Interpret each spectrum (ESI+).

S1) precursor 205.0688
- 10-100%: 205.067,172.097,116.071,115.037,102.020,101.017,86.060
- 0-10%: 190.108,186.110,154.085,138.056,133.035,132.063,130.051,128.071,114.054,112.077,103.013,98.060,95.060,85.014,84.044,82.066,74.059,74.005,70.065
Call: Best ion formula, uncertain: C6H14NaO6+. A better scan would help confirm this. Some main peaks are unassigned, so the spectrum may be mixed. RT = 15 s

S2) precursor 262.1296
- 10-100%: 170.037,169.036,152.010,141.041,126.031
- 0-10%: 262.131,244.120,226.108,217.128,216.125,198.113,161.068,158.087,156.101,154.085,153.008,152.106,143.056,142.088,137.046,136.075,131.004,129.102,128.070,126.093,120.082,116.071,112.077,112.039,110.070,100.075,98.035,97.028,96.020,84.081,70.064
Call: Ion formula C11H20NO6+; adduct and structure open. This ion alone may not settle the call. Some main peaks are unassigned, so the spectrum may be mixed. RT = 18 s

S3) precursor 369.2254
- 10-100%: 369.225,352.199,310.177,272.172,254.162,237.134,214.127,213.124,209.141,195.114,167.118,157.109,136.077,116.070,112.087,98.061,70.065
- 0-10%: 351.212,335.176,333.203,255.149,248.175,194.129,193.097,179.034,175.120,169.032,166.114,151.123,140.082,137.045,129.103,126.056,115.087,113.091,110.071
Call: [M+H]+ of C16H28N6O4; probably H-arg-pro-pro-oh sulfate salt, NC(N)=NCCCC(N)C(=O)N1CCCC1C(=O)N1CCCC1C(=O)O or a near isomer. RT = 19 s.
Peaks: 369.225 C16H29N6O4+ (precursor) | 352.199 C16H26N5O4+ | 333.203 C16H25N6O2+ | 310.177 C15H24N3O4+ | 272.172 C11H22N5O3+ | 254.162 C11H20N5O2+ | 237.134 C11H17N4O2+ | 213.124 C10H17N2O3+ | 209.141 C10H17N4O+ | 195.114 C10H15N2O2+ | 194.129 C10H16N3O+ | 179.034 C9H7O4+ | 175.120 C6H15N4O2+ | 167.118 C9H15N2O+ | 157.109 C6H13N4O+ | 151.123 C9H15N2+ | 140.082 C6H10N3O+ | 136.077 C8H10NO+ | 129.103 C6H13N2O+ | 126.056 C6H8NO2+ | 116.070 C5H10NO2+ | 115.087 C5H11N2O+ | 112.087 C5H10N3+ | 110.071 C5H8N3+ | 98.061 C5H8NO+ | 70.065 C4H8N+
Ranked candidates for C16H28N6O4 [M+H]+: H-arg-pro-pro-oh sulfate salt, NC(N)=NCCCC(N)C(=O)N1CCCC1C(=O)N1CCCC1C(=O)O (75%) | something else (25%)

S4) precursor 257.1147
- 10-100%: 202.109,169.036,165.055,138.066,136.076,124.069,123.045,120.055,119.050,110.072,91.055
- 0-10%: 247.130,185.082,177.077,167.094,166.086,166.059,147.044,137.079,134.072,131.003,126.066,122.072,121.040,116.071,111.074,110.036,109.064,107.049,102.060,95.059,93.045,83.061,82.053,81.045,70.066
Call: Low-mass fragments fit 123.045 C7H7O2+, 93.045 C5H5N2+, 91.055 C7H7+, 83.061 C4H7N2+. RT = 20 s

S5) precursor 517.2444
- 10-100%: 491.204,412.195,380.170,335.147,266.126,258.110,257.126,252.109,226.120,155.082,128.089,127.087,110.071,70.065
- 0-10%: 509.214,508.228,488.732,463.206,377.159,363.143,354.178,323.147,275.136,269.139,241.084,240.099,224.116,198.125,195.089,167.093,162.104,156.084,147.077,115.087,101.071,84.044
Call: Low-mass fragments fit 147.077 C5H11N2O3+, 115.087 C5H11N2O+, 110.071 C5H8N3+, 70.065 C4H8N+. Commonly read as 110.071 (histidine immonium), 70.065 (proline immonium), though other structures fit. RT = 24 s

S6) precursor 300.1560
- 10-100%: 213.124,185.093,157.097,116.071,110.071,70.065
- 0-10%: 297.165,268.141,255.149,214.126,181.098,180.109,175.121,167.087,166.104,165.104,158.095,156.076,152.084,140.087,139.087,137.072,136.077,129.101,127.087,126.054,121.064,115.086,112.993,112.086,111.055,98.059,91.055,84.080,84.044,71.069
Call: [M+H]+ of C13H21N3O5; probably Ser-Pro-Pro, NC(CO)C(=O)N1CCCC1C(=O)N1CCCC1C(=O)O or a near isomer. Likely class: Polypeptides. RT = 25 s.
Peaks: 213.124 C10H17N2O3+ | 185.093 C8H13N2O3+ | 157.097 C7H13N2O2+ | 127.087 C6H11N2O+ | 116.071 C5H10NO2+ | 110.071 C5H8N3+ | 84.044 C4H6NO+ | 70.065 C4H8N+
Ranked candidates for C13H21N3O5 [M+H]+: Ser-Pro-Pro, NC(CO)C(=O)N1CCCC1C(=O)N1CCCC1C(=O)O (76%) | something else (24%)

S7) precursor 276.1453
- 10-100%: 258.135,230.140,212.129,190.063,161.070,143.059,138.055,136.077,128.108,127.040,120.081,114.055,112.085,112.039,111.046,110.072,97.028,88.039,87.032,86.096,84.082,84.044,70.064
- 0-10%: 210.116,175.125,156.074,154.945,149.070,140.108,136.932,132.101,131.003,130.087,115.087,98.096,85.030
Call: Best ion formula, uncertain: C12H22NO6+. RT = 26 s.
Peaks: 258.135 C12H20NO5+ | 230.140 C11H20NO4+ | 212.129 C11H18NO3+ | 190.063 C11H10O3+• | 140.108 C8H14NO+ | 138.055 C7H8NO2+ | 136.077 C8H10NO+ | 130.087 C6H12NO2+ | 128.108 C7H14NO+ | 127.040 C6H7O3+ | 120.081 C8H10N+ | 114.055 C5H8NO2+ | 112.039 C5H6NO2+ | 98.096 C6H12N+ | 97.028 C5H5O2+ | 88.039 C3H6NO2+ | 86.096 C5H12N+ | 84.082 C5H10N+ | 84.044 C4H6NO+

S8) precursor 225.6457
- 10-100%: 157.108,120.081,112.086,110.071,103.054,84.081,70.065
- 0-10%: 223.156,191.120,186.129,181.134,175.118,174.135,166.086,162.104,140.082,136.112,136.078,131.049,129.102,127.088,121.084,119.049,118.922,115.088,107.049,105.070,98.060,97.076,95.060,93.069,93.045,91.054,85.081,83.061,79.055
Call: No annotation. RT = 26 s

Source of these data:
Source: Homo sapiens
Mass spectrometer: maXis
Extract: methanol
Time: time point 8
Material: saliva
Treatment: after tooth brushing
Method: Vials
Project: SEED - Saliva Metabolomics
Repository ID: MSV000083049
